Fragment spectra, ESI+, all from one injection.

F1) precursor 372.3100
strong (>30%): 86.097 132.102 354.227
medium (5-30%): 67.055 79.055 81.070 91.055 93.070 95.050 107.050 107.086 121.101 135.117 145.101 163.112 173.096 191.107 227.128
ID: Best ion formula, uncertain: C21H42NO4+. This scan alone may not settle the call. It comes off at 5.5 min.

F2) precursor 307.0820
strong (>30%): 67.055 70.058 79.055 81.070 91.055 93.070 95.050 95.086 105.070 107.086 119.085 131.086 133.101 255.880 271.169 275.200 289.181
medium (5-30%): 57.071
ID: Best ion formula, uncertain: C15H15O7+. The call may need more than this one scan. It comes off at 5.5 min.

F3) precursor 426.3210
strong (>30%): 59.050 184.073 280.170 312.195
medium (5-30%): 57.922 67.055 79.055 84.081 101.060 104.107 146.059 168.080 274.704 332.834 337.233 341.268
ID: By mass alone: 79.055 C6H7+, 67.055 C5H7+, 59.050 C3H7O+. It comes off at 5.5 min.

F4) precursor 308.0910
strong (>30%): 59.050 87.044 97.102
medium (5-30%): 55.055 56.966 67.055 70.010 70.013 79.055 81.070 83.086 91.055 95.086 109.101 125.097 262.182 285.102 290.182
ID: By mass alone: 97.102 C7H13+, 87.044 C4H7O2+, 59.050 C3H7O+. Ranked ion formulas (unconfirmed): C18H14NO4+ 0.47. It comes off at 5.5 min.

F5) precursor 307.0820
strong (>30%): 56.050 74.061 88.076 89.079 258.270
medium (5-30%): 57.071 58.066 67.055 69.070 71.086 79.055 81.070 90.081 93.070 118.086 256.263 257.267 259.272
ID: Best ion formula, uncertain: C16H11N4O3+. The call may need more than this one scan. It comes off at 5.6 min.

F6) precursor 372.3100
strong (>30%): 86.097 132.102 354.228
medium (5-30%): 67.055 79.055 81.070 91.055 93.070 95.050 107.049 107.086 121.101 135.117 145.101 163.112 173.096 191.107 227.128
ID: Best ion formula, uncertain: C21H42NO4+. This scan alone may not settle the call. It comes off at 5.5 min.

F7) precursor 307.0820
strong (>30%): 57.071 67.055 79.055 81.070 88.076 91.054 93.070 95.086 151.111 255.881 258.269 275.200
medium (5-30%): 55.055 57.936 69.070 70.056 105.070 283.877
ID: Best ion formula, uncertain: C15H15O7+. The call may need more than this one scan. It comes off at 5.6 min.

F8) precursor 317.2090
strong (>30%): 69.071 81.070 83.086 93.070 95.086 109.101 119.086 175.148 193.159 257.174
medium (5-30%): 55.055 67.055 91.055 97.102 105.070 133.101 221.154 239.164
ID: Neutral losses: C6H6 to 239.164. Likely formula C20H28O3 ([M+H]+, ion C20H29O3+). This scan alone may not settle the call. It comes off at 5.6 min.

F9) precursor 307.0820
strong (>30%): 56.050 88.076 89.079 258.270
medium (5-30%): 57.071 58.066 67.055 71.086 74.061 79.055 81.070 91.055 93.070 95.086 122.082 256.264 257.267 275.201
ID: Best ion formula, uncertain: C15H15O7+. The call may need more than this one scan. It comes off at 5.6 min.

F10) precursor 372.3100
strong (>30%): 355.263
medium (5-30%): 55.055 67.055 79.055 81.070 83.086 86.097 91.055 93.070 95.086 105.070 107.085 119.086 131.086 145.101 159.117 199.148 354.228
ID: Ion formula C21H42NO4+; adduct and structure open. This scan alone may not settle the call. It comes off at 5.6 min.

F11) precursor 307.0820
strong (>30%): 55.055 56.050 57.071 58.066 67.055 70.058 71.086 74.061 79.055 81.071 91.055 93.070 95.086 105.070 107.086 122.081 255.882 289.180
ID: Best ion formula, uncertain: C15H15O7+. The call may need more than this one scan. It comes off at 5.5 min.

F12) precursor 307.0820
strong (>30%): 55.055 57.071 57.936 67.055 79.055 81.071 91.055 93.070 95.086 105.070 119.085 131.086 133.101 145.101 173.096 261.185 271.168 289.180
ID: By mass alone: 105.070 C8H9+, 91.055 C7H7+, 81.071 C6H9+. Commonly read as 91.055 (benzyl or tropylium), though other structures fit. It comes off at 5.5 min.

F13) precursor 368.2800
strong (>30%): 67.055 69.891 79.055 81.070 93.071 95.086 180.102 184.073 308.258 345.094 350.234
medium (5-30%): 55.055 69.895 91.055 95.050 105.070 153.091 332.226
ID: Neutral losses: C2H4O2 to 308.258. By mass alone: 93.071 C7H9+, 79.055 C6H7+, 67.055 C5H7+. It comes off at 5.6 min.

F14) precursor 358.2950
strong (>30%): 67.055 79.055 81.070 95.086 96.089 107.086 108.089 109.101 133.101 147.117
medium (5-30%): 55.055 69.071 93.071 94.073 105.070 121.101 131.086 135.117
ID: Best ion formula, uncertain: C20H40NO4+. This scan alone may not settle the call. It comes off at 5.5 min.

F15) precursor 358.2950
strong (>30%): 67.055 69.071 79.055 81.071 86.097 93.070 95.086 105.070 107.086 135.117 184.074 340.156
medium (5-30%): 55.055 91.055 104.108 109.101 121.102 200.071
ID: By mass alone: 95.086 C7H11+, 81.071 C6H9+, 69.071 C5H9+. It comes off at 5.6 min.

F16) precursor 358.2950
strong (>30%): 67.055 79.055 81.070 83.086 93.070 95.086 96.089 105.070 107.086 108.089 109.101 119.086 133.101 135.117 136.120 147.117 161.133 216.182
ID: Best ion formula, uncertain: C20H40NO4+. This scan alone may not settle the call. It comes off at 5.5 min.

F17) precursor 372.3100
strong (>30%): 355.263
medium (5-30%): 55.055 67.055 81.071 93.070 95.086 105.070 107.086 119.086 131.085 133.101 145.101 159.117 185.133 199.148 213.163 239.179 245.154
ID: Best ion formula, uncertain: C21H42NO4+. This scan alone may not settle the call. Some main peaks are unassigned, so the spectrum may be mixed. It comes off at 5.6 min.

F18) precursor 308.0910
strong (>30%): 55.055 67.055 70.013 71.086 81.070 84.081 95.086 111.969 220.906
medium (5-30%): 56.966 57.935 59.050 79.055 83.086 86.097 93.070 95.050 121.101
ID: By mass alone: 95.086 C7H11+, 67.055 C5H7+, 55.055 C4H7+. It comes off at 5.6 min.

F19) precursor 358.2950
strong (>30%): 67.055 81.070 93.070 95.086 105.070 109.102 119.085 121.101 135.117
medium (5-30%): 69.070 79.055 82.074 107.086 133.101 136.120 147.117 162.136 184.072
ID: Best ion formula, uncertain: C20H40NO4+. This scan alone may not settle the call. It comes off at 5.6 min.

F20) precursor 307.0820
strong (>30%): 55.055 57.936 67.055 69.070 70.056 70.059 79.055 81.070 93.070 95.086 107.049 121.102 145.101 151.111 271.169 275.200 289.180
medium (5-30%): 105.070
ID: Best ion formula, uncertain: C15H15O7+. The call may need more than this one scan. It comes off at 5.6 min.

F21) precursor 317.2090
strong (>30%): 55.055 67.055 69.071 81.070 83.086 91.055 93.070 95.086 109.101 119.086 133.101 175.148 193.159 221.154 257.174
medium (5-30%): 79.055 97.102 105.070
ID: Likely formula C20H28O3 ([M+H]+, ion C20H29O3+). This scan alone may not settle the call. It comes off at 5.6 min.

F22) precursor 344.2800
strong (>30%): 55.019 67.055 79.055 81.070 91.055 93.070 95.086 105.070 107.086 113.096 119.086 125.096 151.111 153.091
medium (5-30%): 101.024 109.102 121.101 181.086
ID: Best ion formula, uncertain: C19H38NO4+. It comes off at 5.6 min.

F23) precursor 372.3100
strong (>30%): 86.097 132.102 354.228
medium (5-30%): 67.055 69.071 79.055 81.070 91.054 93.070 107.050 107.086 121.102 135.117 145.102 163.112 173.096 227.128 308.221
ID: Best ion formula, uncertain: C21H42NO4+. This scan alone may not settle the call. It comes off at 5.5 min.

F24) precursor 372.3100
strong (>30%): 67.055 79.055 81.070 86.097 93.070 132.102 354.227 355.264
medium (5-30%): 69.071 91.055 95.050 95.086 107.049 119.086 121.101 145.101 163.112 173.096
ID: Best ion formula, uncertain: C21H42NO4+. This scan alone may not settle the call. It comes off at 5.5 min.

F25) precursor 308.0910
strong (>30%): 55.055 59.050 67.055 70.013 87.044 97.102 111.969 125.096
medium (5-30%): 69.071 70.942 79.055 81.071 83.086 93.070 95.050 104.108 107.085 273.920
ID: By mass alone: 67.055 C5H7+, 59.050 C3H7O+, 55.055 C4H7+. It comes off at 5.6 min.

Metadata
Organism: Papio
Mass spectrometer: Q Exactive
Study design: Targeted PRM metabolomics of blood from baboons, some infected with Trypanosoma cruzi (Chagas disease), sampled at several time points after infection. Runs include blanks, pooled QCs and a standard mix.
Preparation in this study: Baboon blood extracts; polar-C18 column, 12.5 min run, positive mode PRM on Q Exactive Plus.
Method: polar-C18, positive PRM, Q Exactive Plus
Material: blood
Title: Massive UTEP BB Pos PRM 04192019
